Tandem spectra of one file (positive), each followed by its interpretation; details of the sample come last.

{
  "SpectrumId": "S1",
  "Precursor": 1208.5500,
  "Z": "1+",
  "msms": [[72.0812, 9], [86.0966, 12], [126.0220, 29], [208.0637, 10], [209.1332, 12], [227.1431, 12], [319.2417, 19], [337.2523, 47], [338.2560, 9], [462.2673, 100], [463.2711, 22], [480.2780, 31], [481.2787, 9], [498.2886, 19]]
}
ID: By mass alone: 86.0966 C5H12N+, 72.0812 C4H10N+. No formula scored well. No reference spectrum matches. RT 188 s.

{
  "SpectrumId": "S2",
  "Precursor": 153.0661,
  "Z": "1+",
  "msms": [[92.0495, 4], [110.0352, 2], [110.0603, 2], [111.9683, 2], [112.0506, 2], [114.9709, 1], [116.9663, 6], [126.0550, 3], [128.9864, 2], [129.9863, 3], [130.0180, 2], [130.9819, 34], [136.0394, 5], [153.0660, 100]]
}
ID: Ion C7H9N2O2+, likely [M+H]+ of C7H8N2O2; structure open. RT 25 s.

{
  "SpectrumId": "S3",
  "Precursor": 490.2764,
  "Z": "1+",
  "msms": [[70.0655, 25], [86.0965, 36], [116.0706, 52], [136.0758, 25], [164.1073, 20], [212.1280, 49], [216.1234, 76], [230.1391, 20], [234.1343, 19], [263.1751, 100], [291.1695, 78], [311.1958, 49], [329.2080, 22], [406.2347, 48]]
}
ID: By mass alone: 116.0706 C5H10NO2+, 86.0965 C5H12N+, 70.0655 C4H8N+. Often a marker: 86.0965 (leucine or isoleucine immonium), 70.0655 (proline immonium); isomers are possible. No formula scored well. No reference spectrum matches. RT 109 s.

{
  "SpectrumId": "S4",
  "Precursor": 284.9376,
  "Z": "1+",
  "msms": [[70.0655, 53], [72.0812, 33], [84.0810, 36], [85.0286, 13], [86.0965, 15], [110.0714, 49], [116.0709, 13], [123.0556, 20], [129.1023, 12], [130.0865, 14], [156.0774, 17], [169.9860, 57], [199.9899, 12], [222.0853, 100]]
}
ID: By mass alone: 84.0810 C5H10N+, 72.0812 C4H10N+, 70.0655 C4H8N+. Often a marker: 84.0810 (lysine or pipecolate immonium), 70.0655 (proline immonium); isomers are possible. No formula scored well. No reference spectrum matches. RT 17 s.

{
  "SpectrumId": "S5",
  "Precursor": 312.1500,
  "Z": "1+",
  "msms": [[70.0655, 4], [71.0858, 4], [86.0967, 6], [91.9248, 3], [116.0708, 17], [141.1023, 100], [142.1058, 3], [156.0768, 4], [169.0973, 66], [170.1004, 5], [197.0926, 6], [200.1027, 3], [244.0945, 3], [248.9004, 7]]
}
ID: By mass alone: 116.0708 C5H10NO2+, 86.0967 C5H12N+. No formula scored well. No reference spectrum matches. RT 77 s.

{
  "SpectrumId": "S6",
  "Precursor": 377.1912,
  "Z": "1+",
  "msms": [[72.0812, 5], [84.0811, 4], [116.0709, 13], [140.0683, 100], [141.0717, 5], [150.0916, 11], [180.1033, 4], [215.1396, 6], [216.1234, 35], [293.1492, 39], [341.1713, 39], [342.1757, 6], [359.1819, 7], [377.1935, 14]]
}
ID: Tentative composition C16H29N2O8+. The call may need more than this one scan. RT 42 s.
Assigned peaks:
- 72.0812 = C4H10N+
- 84.0811 = C5H10N+
- 116.0709 = C5H10NO2+
- 150.0916 = C9H12NO+
- 215.1396 = C10H19N2O3+ (loss of C6H10O5)
- 216.1234 = C10H18NO4+ (loss of C6H11NO4)
- 293.1492 = C15H21N2O4+ (loss of CH8O4)
- 341.1713 = C16H25N2O6+ (loss of 2 H2O)
- 359.1819 = C16H27N2O7+ (loss of H2O)
- 377.1935 = C16H29N2O8+ precursor

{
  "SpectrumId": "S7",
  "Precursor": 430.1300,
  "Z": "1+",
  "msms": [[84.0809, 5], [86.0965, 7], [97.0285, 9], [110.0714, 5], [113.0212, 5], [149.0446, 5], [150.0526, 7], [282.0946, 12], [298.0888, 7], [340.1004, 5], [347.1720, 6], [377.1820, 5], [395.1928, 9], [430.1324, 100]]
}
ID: Tentative composition C16H25NNaO11+. Another ion of the same compound would help confirm this. RT 23 s.
Assigned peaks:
- 84.0809 = C5H10N+
- 86.0965 = C5H12N+
- 97.0285 = C5H5O2+
- 113.0212 = C3H6NaO3+
- 149.0446 = C5H9O5+
- 150.0526 = C6H9NNaO2+
- 282.0946 = C11H17NNaO6+ (loss of C5H8O5)
- 298.0888 = C11H17NNaO7+ (loss of C5H8O4)
- 340.1004 = C13H19NNaO8+ (loss of C3H6O3)
- 430.1324 = C16H25NNaO11+ precursor

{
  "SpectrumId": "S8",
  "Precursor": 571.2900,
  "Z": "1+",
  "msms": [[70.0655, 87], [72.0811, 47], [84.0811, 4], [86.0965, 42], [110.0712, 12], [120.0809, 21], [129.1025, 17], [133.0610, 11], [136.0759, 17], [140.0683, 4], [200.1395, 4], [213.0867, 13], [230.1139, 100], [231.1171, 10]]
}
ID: By mass alone: 120.0809 C8H10N+, 86.0965 C5H12N+, 72.0811 C4H10N+, 70.0655 C4H8N+. Often a marker: 120.0809 (phenylalanine immonium), 86.0965 (leucine or isoleucine immonium), 70.0655 (proline immonium); isomers are possible. No formula scored well. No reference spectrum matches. RT 158 s.

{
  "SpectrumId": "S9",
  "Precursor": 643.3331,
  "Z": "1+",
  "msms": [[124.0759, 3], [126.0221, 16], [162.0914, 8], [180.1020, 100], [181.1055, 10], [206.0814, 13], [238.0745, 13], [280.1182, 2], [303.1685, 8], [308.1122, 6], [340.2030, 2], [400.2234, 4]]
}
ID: Tentative composition C33H47N4O9+. Another ion of the same compound would help confirm this. RT 230 s.
Assigned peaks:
- 162.0914 = C10H12NO+
- 180.1020 = C10H14NO2+
- 206.0814 = C11H12NO3+
- 238.0745 = C14H10N2O2+•
- 308.1122 = C15H18NO6+

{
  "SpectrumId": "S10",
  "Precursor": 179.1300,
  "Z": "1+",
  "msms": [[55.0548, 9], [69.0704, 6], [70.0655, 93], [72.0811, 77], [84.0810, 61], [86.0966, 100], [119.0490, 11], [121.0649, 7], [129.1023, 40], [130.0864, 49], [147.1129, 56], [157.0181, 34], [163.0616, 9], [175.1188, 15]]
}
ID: By mass alone: 86.0966 C5H12N+, 84.0810 C5H10N+, 72.0811 C4H10N+, 70.0655 C4H8N+. Often a marker: 86.0966 (leucine or isoleucine immonium), 84.0810 (lysine or pipecolate immonium), 70.0655 (proline immonium); isomers are possible. No formula scored well. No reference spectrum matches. RT 23 s.

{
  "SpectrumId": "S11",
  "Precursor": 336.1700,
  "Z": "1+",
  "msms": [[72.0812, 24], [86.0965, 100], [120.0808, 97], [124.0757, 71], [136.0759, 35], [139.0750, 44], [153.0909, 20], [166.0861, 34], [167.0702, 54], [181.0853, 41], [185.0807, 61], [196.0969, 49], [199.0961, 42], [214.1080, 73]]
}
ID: By mass alone: 120.0808 C8H10N+, 86.0965 C5H12N+, 72.0812 C4H10N+. Often a marker: 120.0808 (phenylalanine immonium), 86.0965 (leucine or isoleucine immonium); isomers are possible. No formula scored well. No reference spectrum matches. RT 144 s.

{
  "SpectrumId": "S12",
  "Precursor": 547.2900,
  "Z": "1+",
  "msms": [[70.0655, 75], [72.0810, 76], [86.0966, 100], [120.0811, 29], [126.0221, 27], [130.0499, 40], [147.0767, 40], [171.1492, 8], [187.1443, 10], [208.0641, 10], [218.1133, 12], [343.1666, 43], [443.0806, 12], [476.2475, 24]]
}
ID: By mass alone: 130.0499 C5H8NO3+, 120.0811 C8H10N+, 86.0966 C5H12N+, 72.0810 C4H10N+, 70.0655 C4H8N+. Often a marker: 120.0811 (phenylalanine immonium), 86.0966 (leucine or isoleucine immonium), 70.0655 (proline immonium); isomers are possible. No formula scored well. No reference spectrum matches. RT 163 s.

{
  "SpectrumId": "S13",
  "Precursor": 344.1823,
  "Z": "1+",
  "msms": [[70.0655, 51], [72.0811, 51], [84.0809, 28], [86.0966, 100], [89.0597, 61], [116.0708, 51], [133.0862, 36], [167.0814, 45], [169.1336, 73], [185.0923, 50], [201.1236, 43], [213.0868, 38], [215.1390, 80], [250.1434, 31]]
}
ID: Tentative composition C15H26N3O6+. Another ion of the same compound would help confirm this. RT 106 s.
Assigned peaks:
- 70.0655 = C4H8N+
- 72.0811 = C4H10N+
- 84.0809 = C5H10N+
- 86.0966 = C5H12N+
- 89.0597 = C4H9O2+
- 116.0708 = C5H10NO2+
- 133.0862 = C6H13O3+
- 167.0814 = C8H11N2O2+ (loss of C7H15NO4)
- 169.1336 = C9H17N2O+ (loss of C6H9NO5)
- 185.0923 = C8H13N2O3+ (loss of C7H13NO3)
- 201.1236 = C9H17N2O3+ (loss of C6H9NO3)
- 213.0868 = C9H13N2O4+ (loss of C6H13NO2)
- 215.1390 = C10H19N2O3+ (loss of C5H7NO3)
- 250.1434 = C14H20NO3+ (loss of CH6N2O3)

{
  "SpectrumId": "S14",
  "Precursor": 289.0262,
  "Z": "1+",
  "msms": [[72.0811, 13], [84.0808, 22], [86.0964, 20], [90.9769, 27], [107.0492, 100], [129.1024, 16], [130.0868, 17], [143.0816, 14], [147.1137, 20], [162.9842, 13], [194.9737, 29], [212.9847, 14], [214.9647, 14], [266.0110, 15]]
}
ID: By mass alone: 86.0964 C5H12N+, 84.0808 C5H10N+, 72.0811 C4H10N+. Often a marker: 86.0964 (leucine or isoleucine immonium), 84.0808 (lysine or pipecolate immonium); isomers are possible. No formula scored well. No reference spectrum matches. RT 97 s.

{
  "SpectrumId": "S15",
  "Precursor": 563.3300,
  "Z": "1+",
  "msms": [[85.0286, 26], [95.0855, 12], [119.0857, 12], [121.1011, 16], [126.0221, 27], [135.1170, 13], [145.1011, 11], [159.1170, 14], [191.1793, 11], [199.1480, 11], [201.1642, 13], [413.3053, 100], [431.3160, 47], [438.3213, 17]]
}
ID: By mass alone: 159.1170 C12H15+, 145.1011 C11H13+, 135.1170 C10H15+, 121.1011 C9H13+, 119.0857 C9H11+, 95.0855 C7H11+, 85.0286 C4H5O2+. No formula scored well. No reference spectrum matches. RT 238 s.

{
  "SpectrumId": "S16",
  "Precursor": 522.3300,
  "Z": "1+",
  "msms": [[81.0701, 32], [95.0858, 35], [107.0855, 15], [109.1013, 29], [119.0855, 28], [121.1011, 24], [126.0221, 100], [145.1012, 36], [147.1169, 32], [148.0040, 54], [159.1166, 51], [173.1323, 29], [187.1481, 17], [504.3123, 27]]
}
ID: By mass alone: 173.1323 C13H17+, 159.1166 C12H15+, 147.1169 C11H15+, 145.1012 C11H13+, 121.1011 C9H13+, 119.0855 C9H11+, 109.1013 C8H13+, 107.0855 C8H11+, 95.0858 C7H11+, 81.0701 C6H9+. No formula scored well. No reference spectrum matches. RT 222 s.

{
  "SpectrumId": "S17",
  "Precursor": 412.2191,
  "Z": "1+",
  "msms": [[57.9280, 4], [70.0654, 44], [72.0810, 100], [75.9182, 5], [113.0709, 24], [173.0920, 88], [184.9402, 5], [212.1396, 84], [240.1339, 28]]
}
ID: By mass alone: 113.0709 C5H9N2O+, 72.0810 C4H10N+, 70.0654 C4H8N+. Often a marker: 70.0654 (proline immonium); isomers are possible. Formula candidates: C18H30N5O6+, score 0.09. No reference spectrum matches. RT 36 s.

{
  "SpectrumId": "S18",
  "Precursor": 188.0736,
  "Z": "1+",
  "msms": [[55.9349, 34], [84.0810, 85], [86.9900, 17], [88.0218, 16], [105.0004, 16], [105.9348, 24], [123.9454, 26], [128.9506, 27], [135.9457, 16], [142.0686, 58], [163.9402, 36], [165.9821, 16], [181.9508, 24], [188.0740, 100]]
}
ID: Ion C8H14NO2S+, likely [M+H]+ of C8H13NO2S; structure open. RT 96 s.

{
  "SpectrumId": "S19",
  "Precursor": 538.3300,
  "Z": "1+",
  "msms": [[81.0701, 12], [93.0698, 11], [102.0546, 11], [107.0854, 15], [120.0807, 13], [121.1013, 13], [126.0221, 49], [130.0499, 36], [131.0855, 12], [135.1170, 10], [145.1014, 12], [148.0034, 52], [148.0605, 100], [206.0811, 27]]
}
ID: By mass alone: 145.1014 C11H13+, 135.1170 C10H15+, 131.0855 C10H11+, 130.0499 C5H8NO3+, 121.1013 C9H13+, 120.0807 C8H10N+, 107.0854 C8H11+, 102.0546 C4H8NO2+, 93.0698 C7H9+, 81.0701 C6H9+. Formula candidates: C29H49NO6P+, score 0.31. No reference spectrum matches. RT 212 s.

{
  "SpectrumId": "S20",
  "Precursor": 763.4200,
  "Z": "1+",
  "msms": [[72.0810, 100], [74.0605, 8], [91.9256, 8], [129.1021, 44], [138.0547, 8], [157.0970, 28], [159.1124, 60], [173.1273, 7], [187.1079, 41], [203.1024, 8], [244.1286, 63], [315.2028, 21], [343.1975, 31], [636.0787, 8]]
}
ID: By mass alone: 74.0605 C3H8NO+, 72.0810 C4H10N+. No formula scored well. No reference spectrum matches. RT 118 s.

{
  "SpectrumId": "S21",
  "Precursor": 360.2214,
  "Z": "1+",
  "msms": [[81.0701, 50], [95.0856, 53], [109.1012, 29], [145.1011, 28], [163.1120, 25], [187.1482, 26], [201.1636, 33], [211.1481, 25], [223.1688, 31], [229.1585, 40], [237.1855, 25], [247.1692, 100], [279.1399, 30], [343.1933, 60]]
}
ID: Tentative composition C18H34NO4S+. RT 221 s.
Assigned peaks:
- 81.0701 = C6H9+
- 95.0856 = C7H11+
- 109.1012 = C8H13+
- 145.1011 = C11H13+
- 163.1120 = C11H15O+ (loss of C7H19NO3S)
- 187.1482 = C14H19+ (loss of C4H15NO4S)
- 201.1636 = C15H21+ (loss of C3H13NO4S)
- 211.1481 = C16H19+ (loss of C2H15NO4S)
- 223.1688 = C14H23O2+ (loss of C4H11NO2S)
- 229.1585 = C16H21O+ (loss of C2H13NO3S)
- 237.1855 = C15H25O2+ (loss of C3H9NO2S)
- 247.1692 = C16H23O2+ (loss of C2H11NO2S)
- 279.1399 = C16H23O2S+ (loss of C2H11NO2)
- 343.1933 = C18H31O4S+ (loss of NH3)

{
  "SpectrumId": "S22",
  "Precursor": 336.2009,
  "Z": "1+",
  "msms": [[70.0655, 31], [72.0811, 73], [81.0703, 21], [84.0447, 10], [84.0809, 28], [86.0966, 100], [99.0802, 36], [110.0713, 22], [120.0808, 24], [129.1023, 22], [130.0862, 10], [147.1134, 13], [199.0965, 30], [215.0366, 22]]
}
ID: By mass alone: 120.0808 C8H10N+, 86.0966 C5H12N+, 84.0809 C5H10N+, 84.0447 C4H6NO+, 81.0703 C6H9+, 72.0811 C4H10N+, 70.0655 C4H8N+. Often a marker: 120.0808 (phenylalanine immonium), 86.0966 (leucine or isoleucine immonium), 84.0809 (lysine or pipecolate immonium); isomers are possible. Formula candidates: C15H30NO7+, score 0.25. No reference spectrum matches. RT 121 s.

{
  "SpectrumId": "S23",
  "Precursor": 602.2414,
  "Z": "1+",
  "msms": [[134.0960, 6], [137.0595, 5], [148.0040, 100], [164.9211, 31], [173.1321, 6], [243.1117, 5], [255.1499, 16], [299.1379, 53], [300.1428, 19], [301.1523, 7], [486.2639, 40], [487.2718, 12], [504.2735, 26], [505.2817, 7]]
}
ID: Likely taurodeoxycholic acid 3-sulfate, CC(CCC(=O)NCCS(=O)(=O)O)C1CCC2C3CCC4CC(OS(=O)(=O)O)CCC4(C)C3CC(O)C12C or a close isomer (C26H45NO9S2, [M+Na]+). RT 224 s.
Chance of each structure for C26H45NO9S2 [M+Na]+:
- Taurochenodeoxycholic acid 3-sulfate, CC(CCC(=O)NCCS(=O)(=O)O)C1CCC2C3C(O)CC4CC(OS(=O)(=O)O)CCC4(C)C3CCC12C: 0.15
- Taurochenodeoxycholic acid 7-sulfate, CC(CCC(=O)NCCS(=O)(=O)O)C1CCC2C3C(OS(=O)(=O)O)CC4CC(O)CCC4(C)C3CCC12C: 0.12
- taurodeoxycholic acid 3-sulfate, CC(CCC(=O)NCCS(=O)(=O)O)C1CCC2C3CCC4CC(OS(=O)(=O)O)CCC4(C)C3CC(O)C12C: 0.07
- other: 0.66
Assigned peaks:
- 134.0960 = C9H12N+
- 137.0595 = C8H9O2+
- 173.1321 = C13H17+
- 504.2735 = C26H43NNaO5S+ (loss of H2O4S)
- 505.2817 = C25H45O8S+ (loss of CNNaOS)

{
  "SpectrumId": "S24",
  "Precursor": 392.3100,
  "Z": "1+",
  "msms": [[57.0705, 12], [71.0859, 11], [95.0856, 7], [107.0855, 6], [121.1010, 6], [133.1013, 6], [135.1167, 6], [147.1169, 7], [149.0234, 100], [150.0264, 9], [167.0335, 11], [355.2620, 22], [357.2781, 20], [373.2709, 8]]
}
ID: By mass alone: 147.1169 C11H15+, 135.1167 C10H15+, 133.1013 C10H13+, 121.1010 C9H13+, 107.0855 C8H11+, 95.0856 C7H11+, 71.0859 C5H11+, 57.0705 C4H9+. No formula scored well. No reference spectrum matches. RT 257 s.

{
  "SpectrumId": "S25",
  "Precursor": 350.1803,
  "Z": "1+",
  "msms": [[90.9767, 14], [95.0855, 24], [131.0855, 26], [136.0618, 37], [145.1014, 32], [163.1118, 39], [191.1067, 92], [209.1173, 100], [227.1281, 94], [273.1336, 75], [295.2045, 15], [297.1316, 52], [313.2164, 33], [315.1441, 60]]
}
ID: Ion C15H28NO8+, likely [M+NH4]+ of C15H24O8; structure open. RT 164 s.
Assigned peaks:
- 95.0855 = C7H11+
- 131.0855 = C10H11+
- 145.1014 = C11H13+
- 163.1118 = C11H15O+ (loss of C4H13NO7)
- 191.1067 = C12H15O2+ (loss of C3H13NO6)
- 209.1173 = C12H17O3+ (loss of C3H11NO5)
- 227.1281 = C12H19O4+ (loss of C3H9NO4)
- 273.1336 = C13H21O6+ (loss of C2H7NO2)
- 297.1316 = C15H21O6+ (loss of 2 H2O + NH3)
- 315.1441 = C15H23O7+ (loss of H2O + NH3)

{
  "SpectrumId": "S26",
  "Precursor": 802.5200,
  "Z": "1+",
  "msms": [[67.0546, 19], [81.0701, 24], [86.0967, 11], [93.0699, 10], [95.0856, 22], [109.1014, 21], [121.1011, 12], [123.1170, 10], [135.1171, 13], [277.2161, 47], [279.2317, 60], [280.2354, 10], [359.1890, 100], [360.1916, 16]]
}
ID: By mass alone: 135.1171 C10H15+, 123.1170 C9H15+, 121.1011 C9H13+, 109.1014 C8H13+, 95.0856 C7H11+, 93.0699 C7H9+, 86.0967 C5H12N+, 81.0701 C6H9+, 67.0546 C5H7+. No formula scored well. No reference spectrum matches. RT 237 s.

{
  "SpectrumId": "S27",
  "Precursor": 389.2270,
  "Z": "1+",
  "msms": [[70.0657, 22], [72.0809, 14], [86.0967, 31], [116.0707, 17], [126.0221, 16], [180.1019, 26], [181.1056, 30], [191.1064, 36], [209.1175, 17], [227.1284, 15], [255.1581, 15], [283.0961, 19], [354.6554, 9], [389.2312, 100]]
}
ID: By mass alone: 116.0707 C5H10NO2+, 86.0967 C5H12N+, 72.0809 C4H10N+, 70.0657 C4H8N+. Often a marker: 86.0967 (leucine or isoleucine immonium), 70.0657 (proline immonium); isomers are possible. No formula scored well. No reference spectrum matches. RT 164 s.

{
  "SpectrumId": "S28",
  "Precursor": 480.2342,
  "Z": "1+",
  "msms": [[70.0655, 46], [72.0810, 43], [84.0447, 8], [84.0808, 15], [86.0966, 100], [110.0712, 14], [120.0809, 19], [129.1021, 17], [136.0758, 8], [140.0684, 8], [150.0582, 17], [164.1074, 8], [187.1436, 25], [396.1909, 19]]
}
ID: By mass alone: 120.0809 C8H10N+, 86.0966 C5H12N+, 84.0808 C5H10N+, 84.0447 C4H6NO+, 72.0810 C4H10N+, 70.0655 C4H8N+. Often a marker: 120.0809 (phenylalanine immonium), 86.0966 (leucine or isoleucine immonium), 84.0808 (lysine or pipecolate immonium); isomers are possible. No formula scored well. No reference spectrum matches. RT 139 s.

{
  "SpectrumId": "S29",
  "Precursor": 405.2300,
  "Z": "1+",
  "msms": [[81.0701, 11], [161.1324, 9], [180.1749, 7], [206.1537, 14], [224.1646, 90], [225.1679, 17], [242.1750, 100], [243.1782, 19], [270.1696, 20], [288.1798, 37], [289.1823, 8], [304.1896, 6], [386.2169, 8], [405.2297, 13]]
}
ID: Tentative composition C19H34NO8+. The selected precursor is its M+1 isotope peak. RT 147 s.

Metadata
Species: Mus musculus
Mass spectrometer: Q Exactive
Preparation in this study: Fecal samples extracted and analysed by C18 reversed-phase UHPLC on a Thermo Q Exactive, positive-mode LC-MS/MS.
Sample: strain: C57BL/6N; method: C18 RP UHPLC, Q Exactive, positive mode; material: feces; time: day 4 of sleep disruption; medium: high-fat diet; treatment: sleep disruption; latitude and longitude as deposited: 42.06 N, 87.67 W
Data set: ONR MouseStudy
MassIVE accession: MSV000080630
